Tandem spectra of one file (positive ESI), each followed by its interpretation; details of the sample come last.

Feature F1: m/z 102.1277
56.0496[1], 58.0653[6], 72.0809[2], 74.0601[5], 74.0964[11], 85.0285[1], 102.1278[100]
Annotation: [M+H]+ of C6H15N, probably Triethylamine, CCN(CC)CC. Class: Organonitrogen compounds. tR 1213 s.
Chance of each structure for C6H15N [M+H]+: Triethylamine, CCN(CC)CC (76%); not listed (24%)
Fragment ions: 102.1278 C6H16N+ precursor; 74.0964 C4H12N+ (C2H4 lost); 72.0809 C4H10N+ (C2H6 lost); 58.0653 C3H8N+ (C3H8 lost)

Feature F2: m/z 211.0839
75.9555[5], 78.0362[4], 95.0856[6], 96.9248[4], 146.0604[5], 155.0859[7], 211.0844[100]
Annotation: Tentative composition C11H12N2NaO+. Another ion of the same compound would help confirm this. tR 1214 s.

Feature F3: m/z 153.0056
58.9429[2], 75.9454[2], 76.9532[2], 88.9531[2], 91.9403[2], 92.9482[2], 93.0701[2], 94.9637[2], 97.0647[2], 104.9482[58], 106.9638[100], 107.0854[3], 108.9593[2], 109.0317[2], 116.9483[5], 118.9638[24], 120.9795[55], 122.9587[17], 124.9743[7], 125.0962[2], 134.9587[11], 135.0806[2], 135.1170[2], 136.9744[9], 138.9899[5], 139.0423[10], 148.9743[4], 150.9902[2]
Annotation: Reads as inorganic or metal-containing ion. tR 1216 s.

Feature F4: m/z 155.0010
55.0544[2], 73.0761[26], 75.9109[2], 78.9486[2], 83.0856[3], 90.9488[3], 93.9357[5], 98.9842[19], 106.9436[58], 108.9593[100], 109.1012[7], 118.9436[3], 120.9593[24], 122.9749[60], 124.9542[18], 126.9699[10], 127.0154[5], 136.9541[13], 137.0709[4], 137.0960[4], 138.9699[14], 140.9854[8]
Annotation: Losses from the precursor: CH4O to 122.9749, C2H6O to 108.9593. tR 1216 s.

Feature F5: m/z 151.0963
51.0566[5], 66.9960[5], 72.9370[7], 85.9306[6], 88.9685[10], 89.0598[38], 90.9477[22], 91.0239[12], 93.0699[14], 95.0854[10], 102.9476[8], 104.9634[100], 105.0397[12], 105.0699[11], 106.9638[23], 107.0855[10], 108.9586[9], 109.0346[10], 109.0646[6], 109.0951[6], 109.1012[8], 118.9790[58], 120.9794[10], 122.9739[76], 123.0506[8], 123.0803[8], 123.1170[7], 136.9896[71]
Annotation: Ion C6H15O4+, likely [M+H]+ of C6H14O4; structure open. Much of the strong signal is not assigned to this ion. tR 1217 s.

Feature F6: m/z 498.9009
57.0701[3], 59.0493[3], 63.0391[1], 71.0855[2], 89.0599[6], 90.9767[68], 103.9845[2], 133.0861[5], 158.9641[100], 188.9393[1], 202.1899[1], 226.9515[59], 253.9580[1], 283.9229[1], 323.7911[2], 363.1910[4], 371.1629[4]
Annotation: Reads as salt cluster ion (C7H3O10F6Na6+). tR 1219 s.

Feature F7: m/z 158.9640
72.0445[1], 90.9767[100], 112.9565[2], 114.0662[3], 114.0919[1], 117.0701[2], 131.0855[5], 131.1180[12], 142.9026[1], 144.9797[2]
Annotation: Reads as inorganic or metal-containing ion. tR 1220 s.

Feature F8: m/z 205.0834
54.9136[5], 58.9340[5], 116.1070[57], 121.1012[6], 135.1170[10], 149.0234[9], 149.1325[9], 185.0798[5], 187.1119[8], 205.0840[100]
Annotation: Fragments with one fitting formula: 121.1012 C9H13+, 116.1070 C6H14NO+. tR 1223 s.

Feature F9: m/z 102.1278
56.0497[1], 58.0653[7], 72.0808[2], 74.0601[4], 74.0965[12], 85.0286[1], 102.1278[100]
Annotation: [M+H]+ of C6H15N, probably Triethylamine, CCN(CC)CC. Class: Organonitrogen compounds. tR 1224 s.
Chance of each structure for C6H15N [M+H]+: Triethylamine, CCN(CC)CC (76%); not listed (24%)
Fragment ions: 102.1278 C6H16N+ precursor; 74.0965 C4H12N+ (C2H4 lost); 72.0808 C4H10N+ (C2H6 lost); 58.0653 C3H8N+ (C3H8 lost)

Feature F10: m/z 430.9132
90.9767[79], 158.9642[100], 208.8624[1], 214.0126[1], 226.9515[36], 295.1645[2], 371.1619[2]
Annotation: Reads as salt cluster ion (C6H6O12Na7+). tR 1224 s.

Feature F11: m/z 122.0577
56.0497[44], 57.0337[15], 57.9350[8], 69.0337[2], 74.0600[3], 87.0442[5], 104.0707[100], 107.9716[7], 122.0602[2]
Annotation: Tentative composition C7H8NO+. tR 1224 s.

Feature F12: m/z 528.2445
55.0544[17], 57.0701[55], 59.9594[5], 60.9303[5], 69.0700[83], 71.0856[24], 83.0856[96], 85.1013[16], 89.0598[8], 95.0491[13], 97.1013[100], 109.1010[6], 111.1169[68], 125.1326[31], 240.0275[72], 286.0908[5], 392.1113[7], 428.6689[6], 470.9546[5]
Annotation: Tentative composition C26H42NO6S2+. tR 1225 s.
Fragment ions: 240.0275 C11H12O2S2+•; 125.1326 C9H17+; 111.1169 C8H15+; 109.1010 C8H13+; 97.1013 C7H13+; 95.0491 C6H7O+; 85.1013 C6H13+; 83.0856 C6H11+; 71.0856 C5H11+; 69.0700 C5H9+; 57.0701 C4H9+; 55.0544 C4H7+

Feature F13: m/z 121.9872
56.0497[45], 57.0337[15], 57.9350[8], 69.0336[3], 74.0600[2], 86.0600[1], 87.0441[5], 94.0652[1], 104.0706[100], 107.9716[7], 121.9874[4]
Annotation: Reads as inorganic or metal-containing ion. A better scan would help confirm this. tR 1226 s.

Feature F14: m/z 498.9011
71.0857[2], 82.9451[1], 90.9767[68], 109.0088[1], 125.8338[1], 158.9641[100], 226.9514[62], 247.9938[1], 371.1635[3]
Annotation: Reads as salt cluster ion (C7H3O10F6Na6+). tR 1231 s.

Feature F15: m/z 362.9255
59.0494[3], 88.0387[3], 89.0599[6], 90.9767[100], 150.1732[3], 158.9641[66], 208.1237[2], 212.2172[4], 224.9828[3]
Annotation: Reads as salt cluster ion (C5H5O10Na6+). tR 1232 s.

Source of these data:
MS platform: Q Exactive HF
Setting: river, Luxembourg monitoring
Material: river surface water
Method: LC-HRMS Q Exactive HF, positive mode
Extract: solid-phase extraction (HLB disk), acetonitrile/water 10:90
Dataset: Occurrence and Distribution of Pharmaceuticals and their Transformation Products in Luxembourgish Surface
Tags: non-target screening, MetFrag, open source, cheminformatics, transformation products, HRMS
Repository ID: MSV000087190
